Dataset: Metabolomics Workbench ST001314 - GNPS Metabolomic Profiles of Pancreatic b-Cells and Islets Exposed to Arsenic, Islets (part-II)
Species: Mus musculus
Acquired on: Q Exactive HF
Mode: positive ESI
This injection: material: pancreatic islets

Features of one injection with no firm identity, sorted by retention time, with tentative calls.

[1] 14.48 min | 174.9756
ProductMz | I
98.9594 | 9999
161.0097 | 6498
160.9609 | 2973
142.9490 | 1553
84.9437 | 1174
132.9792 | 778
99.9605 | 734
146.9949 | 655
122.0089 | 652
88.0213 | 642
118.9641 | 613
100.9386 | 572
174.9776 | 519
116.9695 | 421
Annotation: Likely inorganic or metal-containing ion.

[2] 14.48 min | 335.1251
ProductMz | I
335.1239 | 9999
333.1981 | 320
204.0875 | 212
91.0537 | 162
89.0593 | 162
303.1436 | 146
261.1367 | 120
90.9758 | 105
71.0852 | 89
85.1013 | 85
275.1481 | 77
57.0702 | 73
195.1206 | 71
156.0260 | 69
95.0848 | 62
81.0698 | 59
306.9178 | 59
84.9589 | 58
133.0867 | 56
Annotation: The ion is C19H20NaO4+. This ion alone may not settle the call.

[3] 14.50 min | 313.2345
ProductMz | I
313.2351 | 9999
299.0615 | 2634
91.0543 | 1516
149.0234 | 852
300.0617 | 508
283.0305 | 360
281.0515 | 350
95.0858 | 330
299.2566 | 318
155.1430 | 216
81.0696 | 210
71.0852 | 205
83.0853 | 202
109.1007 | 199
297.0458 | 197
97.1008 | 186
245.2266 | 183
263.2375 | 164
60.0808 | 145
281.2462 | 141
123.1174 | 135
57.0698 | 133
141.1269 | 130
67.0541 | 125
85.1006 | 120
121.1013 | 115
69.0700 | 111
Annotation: Unassigned.

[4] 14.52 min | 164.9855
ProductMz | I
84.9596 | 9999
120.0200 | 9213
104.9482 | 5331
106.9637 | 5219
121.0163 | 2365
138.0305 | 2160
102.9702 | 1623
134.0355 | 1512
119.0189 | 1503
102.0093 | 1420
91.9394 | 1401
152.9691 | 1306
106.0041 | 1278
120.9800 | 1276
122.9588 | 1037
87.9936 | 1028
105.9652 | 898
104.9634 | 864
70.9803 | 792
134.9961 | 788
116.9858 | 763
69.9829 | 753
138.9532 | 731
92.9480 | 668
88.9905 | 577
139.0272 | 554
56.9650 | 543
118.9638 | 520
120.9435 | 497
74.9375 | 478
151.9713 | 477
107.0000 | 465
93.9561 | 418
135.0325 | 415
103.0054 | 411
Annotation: Likely inorganic or metal-containing ion.

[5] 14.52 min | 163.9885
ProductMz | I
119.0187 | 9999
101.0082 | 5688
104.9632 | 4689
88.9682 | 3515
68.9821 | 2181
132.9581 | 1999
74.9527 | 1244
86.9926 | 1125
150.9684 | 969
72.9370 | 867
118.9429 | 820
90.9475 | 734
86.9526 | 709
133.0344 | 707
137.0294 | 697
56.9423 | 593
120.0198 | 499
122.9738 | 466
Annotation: Likely inorganic or metal-containing ion.

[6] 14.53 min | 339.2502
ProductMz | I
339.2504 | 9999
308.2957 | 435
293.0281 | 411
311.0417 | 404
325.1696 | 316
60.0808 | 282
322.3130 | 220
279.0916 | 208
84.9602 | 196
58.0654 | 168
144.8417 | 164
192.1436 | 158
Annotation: Tentative composition C18H36NaO4+. This ion alone may not settle the call.

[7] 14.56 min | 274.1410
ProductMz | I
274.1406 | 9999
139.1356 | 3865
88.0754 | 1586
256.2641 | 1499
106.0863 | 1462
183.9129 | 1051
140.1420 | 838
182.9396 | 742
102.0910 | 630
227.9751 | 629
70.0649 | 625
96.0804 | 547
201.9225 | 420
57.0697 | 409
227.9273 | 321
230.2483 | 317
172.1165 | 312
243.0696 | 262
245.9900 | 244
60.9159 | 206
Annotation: Unassigned.

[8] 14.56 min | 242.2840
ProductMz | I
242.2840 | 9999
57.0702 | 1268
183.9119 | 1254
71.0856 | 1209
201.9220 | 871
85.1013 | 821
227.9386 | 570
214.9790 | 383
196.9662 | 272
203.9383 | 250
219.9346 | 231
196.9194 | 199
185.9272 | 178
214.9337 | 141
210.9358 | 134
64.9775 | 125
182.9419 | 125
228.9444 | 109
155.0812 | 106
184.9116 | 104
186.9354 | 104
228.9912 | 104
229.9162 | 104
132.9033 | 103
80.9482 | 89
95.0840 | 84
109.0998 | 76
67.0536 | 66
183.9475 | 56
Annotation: Tentative composition C16H36N+.
